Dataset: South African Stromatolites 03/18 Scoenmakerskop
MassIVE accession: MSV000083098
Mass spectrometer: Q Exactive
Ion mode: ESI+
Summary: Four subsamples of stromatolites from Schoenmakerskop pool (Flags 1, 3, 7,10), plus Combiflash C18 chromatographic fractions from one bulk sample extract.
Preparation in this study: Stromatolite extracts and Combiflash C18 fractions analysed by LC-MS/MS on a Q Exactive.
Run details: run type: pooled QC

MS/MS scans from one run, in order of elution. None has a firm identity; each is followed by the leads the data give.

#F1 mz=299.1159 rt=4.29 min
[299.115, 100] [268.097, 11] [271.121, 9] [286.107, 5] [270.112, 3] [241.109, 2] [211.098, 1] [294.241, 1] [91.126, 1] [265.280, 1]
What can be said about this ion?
Neutral losses: CO to 271.121. Formula candidates: C13H20N2O4P+ 0.21. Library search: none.

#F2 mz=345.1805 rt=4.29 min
[268.097, 100][C16H14NO3+] [286.108, 46][C16H16NO4+] [300.123, 11][C17H18NO4+]
Which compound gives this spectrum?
Ion formula probably C19H25N2O4+. Confidence 0.77.
Ranked candidates for C19H21NO4 [M+NH4]+: CCCOC(=O)c1cccc(N2C(=O)C3C4CCC(C4)C3C2=O)c1 (12%); CC(C)OC(=O)c1cccc(N2C(=O)C3C4CCC(C4)C3C2=O)c1 (8%); CC(C)OC(=O)c1cc2cc3c4c(c2oc1=O)CCCN4CCC3 (4%); other (76%)

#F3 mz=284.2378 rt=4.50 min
[284.237, 100][C20H30N+ (precursor)] [267.113, 33] [117.070, 32][C9H9+] [143.086, 27][C11H11+] [157.102, 9][C12H13+] [197.132, 7][C15H17+] [109.101, 7][C8H13+] [171.117, 6][C13H15+] [129.070, 6][C10H9+] [185.133, 3][C14H17+] [95.086, 3][C7H11+] [141.070, 3][C11H9+] [131.086, 3][C10H11+] [123.117, 2][C9H15+] [239.180, 2][C18H23+] [266.118, 2] [183.117, 2][C14H15+] [157.839, 1] [262.139, 1] [145.103, 1]
What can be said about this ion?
Ion formula C20H30N+; adduct and structure open. Confidence 1.00.

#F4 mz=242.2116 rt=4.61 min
[242.212, 100][C14H28NO2+ (precursor)] [210.185, 23][C13H24NO+] [95.086, 22][C7H11+] [81.070, 15][C6H9+] [109.101, 14][C8H13+] [175.148, 11][C13H19+] [225.185, 11][C14H25O2+] [83.086, 10][C6H11+] [133.101, 9][C10H13+] [93.070, 7][C7H9+] [177.980, 6] [159.969, 5] [97.101, 5][C7H13+] [105.070, 4][C8H9+] [119.086, 4][C9H11+] [97.065, 4][C6H9O+] [149.984, 4] [219.275, 3] [111.081, 3][C7H11O+] [204.051, 3] [76.952, 3]
Annotation?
Tentatively methyl (Z)-13-aminotridec-8-enoate, COC(=O)CCCCCCC=CCCCCN or a related isomer (C14H27NO2, [M+H]+). Confidence 0.52.
Ranked candidates for C14H27NO2 [M+H]+: methyl (Z)-13-aminotridec-8-enoate, COC(=O)CCCCCCC=CCCCCN (52%); other (48%)

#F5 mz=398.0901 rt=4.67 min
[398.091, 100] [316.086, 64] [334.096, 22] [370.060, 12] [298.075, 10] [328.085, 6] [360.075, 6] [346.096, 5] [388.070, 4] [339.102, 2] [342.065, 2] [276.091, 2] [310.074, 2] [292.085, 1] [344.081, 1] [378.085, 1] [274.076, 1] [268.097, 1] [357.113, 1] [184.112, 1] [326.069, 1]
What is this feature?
Formula candidates: C17H20NO8S+ 0.30; C20H17ClN3O4+ 0.10. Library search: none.

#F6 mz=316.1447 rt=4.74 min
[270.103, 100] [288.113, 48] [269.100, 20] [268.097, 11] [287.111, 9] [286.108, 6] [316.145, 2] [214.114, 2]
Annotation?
Neutral losses: C2H4 to 288.113, C2H6O to 270.103. Formula candidates: C20H18N3O+ 0.63. The first would be C20H17N3O as [M+H]+. Under C20H18N3O+: assigned ions: 288.113 C18H14N3O+, 270.103 C18H12N3+. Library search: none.

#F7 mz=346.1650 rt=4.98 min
[149.060, 100][C9H9O2+] [284.295, 43] [90.977, 21] [88.076, 13] [87.977, 5] [105.034, 4][C7H5O+] [87.897, 4]
What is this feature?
Ion C19H24NO5+, likely [M+NH4]+ of C19H20O5; structure open. A better scan would help confirm this. Confidence 0.91.
Ranked candidates for C19H20O5 [M+NH4]+: 3-(2-benzoyloxyethoxy)propyl benzoate, O=C(OCCCOCCOC(=O)c1ccccc1)c1ccccc1 (26%); 2-(2-benzoyloxypropoxy)ethyl benzoate, CC(COCCOC(=O)c1ccccc1)OC(=O)c1ccccc1 (18%); 2-(1-benzoyloxypropan-2-yloxy)ethyl benzoate, CC(COC(=O)c1ccccc1)OCCOC(=O)c1ccccc1 (5%); other (51%)

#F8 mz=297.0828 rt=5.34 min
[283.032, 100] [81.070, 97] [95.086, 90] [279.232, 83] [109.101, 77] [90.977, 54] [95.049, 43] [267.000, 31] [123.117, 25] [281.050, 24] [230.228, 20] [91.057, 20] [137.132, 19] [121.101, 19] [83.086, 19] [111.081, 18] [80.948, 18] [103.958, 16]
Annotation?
Fragments with one fitting formula: 111.081 C7H11O+, 95.086 C7H11+, 95.049 C6H7O+, 83.086 C6H11+, 81.070 C6H9+. No formula scored well. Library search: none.

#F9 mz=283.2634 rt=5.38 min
[242.285, 100] [83.086, 59][C6H11+] [97.101, 59][C7H13+] [95.086, 56][C7H11+] [135.117, 52][C10H15+] [247.243, 52][C18H31+] [107.086, 48][C8H11+] [149.132, 45][C11H17+] [93.070, 43][C7H9+] [109.101, 41][C8H13+] [81.070, 40][C6H9+] [85.101, 38][C6H13+] [121.101, 35][C9H13+] [111.081, 32][C7H11O+] [177.164, 28] [265.253, 24][C18H33O+] [125.096, 24][C8H13O+] [97.065, 23][C6H9O+] [167.143, 22][C11H19O+] [139.112, 20][C9H15O+] [123.117, 19][C9H15+] [191.179, 17] [153.127, 17][C10H17O+] [111.117, 16][C8H15+] [163.148, 15] [89.060, 13] [195.174, 12][C13H23O+] [79.054, 10][C6H7+]
Annotation?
Ion C18H35O2+, likely [M+H]+ of C18H34O2; structure open. Confidence 0.75.

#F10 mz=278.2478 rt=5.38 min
[233.133, 100] [91.054, 83][C7H7+] [95.086, 70][C7H11+] [105.070, 64][C8H9+] [261.222, 63][C18H29O+] [81.070, 62][C6H9+] [117.070, 54][C9H9+] [109.101, 46][C8H13+] [278.247, 38][C18H32NO+ (precursor)] [123.117, 33][C9H15+] [243.211, 32][C18H27+] [191.086, 31] [107.086, 25][C8H11+] [135.117, 24][C10H15+] [121.101, 22][C9H13+] [163.148, 20][C12H19+] [218.109, 18] [93.070, 18][C7H9+] [149.133, 16][C11H17+] [84.081, 16][C5H10N+] [133.101, 14][C10H13+] [137.132, 14][C10H17+] [205.102, 13] [173.132, 13] [187.149, 13] [155.086, 12] [145.101, 11][C11H13+] [107.070, 11]
Which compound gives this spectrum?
Ion formula probably C18H32NO+. Confidence 0.69.

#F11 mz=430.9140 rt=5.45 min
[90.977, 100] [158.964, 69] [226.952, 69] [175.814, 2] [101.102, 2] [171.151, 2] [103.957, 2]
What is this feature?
Likely salt cluster ion: C6H6O12Na7+. Confidence 0.84.

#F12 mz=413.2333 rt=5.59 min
[413.232, 100][C20H38NaO5S+ (precursor)] [301.108, 43][C12H22NaO5S+] [242.096, 26] [188.983, 14][C4H6NaO5S+] [91.904, 6] [242.119, 5] [200.885, 5] [303.948, 4] [120.145, 4] [211.925, 4] [82.088, 4]
What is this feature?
Ion C20H38NaO5S+, likely [M+Na]+ of C20H38O5S; structure open. Confidence 0.71.
Ranked candidates for C20H38O5S [M+Na]+: CCCCC(CC)COC(=O)CS(=O)CC(=O)OCC(CC)CCCC (in silico) (11%); other (89%)

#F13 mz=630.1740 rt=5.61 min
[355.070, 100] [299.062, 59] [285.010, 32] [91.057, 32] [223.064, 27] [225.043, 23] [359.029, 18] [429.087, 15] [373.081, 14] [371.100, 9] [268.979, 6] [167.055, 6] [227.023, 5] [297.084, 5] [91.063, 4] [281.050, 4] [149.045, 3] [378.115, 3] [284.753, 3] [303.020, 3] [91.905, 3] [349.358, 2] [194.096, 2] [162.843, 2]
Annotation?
Reads as siloxane background ion. Confidence 0.95.

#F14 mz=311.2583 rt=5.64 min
[279.232, 100][C18H31O2+] [95.086, 68][C7H11+] [81.070, 65][C6H9+] [153.128, 63][C10H17O+] [183.138, 55][C11H19O2+] [121.101, 45][C9H13+] [109.101, 39][C8H13+] [93.070, 38][C7H9+] [83.086, 37][C6H11+] [141.128, 36][C9H17O+] [135.117, 31][C10H15+] [107.086, 30][C8H11+] [261.222, 27][C18H29O+] [251.237, 26][C17H31O+] [233.226, 25][C17H29+] [123.117, 23][C9H15+] [311.256, 20][C19H35O3+ (precursor)] [97.101, 18][C7H13+] [149.133, 17][C11H17+] [79.054, 17][C6H7+] [137.133, 15][C10H17+] [83.049, 14][C5H7O+] [243.211, 13][C18H27+] [151.148, 12][C11H19+] [149.096, 10][C10H13O+] [169.159, 10][C11H21O+] [133.101, 9][C10H13+] [219.210, 9]
What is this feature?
Probably FA 18:2;O methyl ester, C19H34O3, as [M+H]+. Confidence 0.80.

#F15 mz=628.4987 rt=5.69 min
[89.060, 100][C4H9O2+] [133.086, 57][C6H13O3+] [177.112, 24][C8H17O4+] [85.101, 16][C6H13+] [355.069, 8] [117.091, 8][C6H13O2+] [97.101, 8][C7H13+] [439.710, 6] [87.044, 5][C4H7O2+] [381.840, 5]
What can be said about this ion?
Tentatively CCCCCCCCCCCCCCOCCOCCOCCOCCOCCOCCOCCOCCOCCO or a related isomer (C32H66O10, [M+NH4]+). Likely class: Organooxygen compounds. Confidence 0.64.
Ranked candidates for C32H66O10 [M+NH4]+: CCCCCCCCCCCCCCOCCOCCOCCOCCOCCOCCOCCOCCOCCO (64%); other (36%)

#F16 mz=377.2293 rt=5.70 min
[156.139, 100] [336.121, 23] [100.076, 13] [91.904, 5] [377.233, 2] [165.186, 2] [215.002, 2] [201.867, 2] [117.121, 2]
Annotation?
Fragments with one fitting formula: 156.139 C9H18NO+, 100.076 C5H10NO+. Formula candidates: C17H33N2O7+ 0.10. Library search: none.

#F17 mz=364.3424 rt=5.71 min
[89.060, 100] [151.097, 67][C6H15O4+] [133.086, 26] [85.101, 17][C6H13+] [347.316, 15][C20H43O4+] [107.070, 6][C4H11O3+] [97.101, 2] [83.086, 2] [99.117, 2] [130.087, 2] [111.117, 2]
What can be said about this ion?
Tentatively 2-[2-(2-tetradecoxyethoxy)ethoxy]ethanol, CCCCCCCCCCCCCCOCCOCCOCCO or a related isomer (C20H42O4, [M+NH4]+). Likely class: Organooxygen compounds. Confidence 0.61.
Ranked candidates for C20H42O4 [M+NH4]+: 2-[2-(2-tetradecoxyethoxy)ethoxy]ethanol, CCCCCCCCCCCCCCOCCOCCOCCO (61%); other (39%)

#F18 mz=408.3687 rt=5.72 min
[89.060, 100] [133.086, 45] [195.123, 44][C8H19O5+] [391.342, 40][C22H47O5+] [85.101, 14][C6H13+] [177.112, 10] [151.096, 7][C6H15O4+] [107.070, 6][C4H11O3+] [83.086, 3] [97.101, 3] [285.279, 3] [111.117, 2] [91.903, 2] [313.034, 1] [141.164, 1] [91.907, 1] [117.092, 1]
Annotation?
Tentatively 2-[2-[2-(2-tetradecoxyethoxy)ethoxy]ethoxy]ethanol, CCCCCCCCCCCCCCOCCOCCOCCOCCO or a related isomer (C22H46O5, [M+NH4]+). Likely class: Organooxygen compounds. Confidence 0.69.
Ranked candidates for C22H46O5 [M+NH4]+: 2-[2-[2-(2-tetradecoxyethoxy)ethoxy]ethoxy]ethanol, CCCCCCCCCCCCCCOCCOCCOCCOCCO (69%); other (31%)

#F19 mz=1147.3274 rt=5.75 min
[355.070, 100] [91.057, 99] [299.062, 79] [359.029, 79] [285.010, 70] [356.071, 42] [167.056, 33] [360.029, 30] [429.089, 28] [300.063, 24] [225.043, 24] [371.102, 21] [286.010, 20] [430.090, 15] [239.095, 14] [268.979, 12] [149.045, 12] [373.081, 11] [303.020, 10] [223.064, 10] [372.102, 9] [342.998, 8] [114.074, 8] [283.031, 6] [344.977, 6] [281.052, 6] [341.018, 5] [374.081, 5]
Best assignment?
Reads as siloxane background ion. Confidence 0.95.
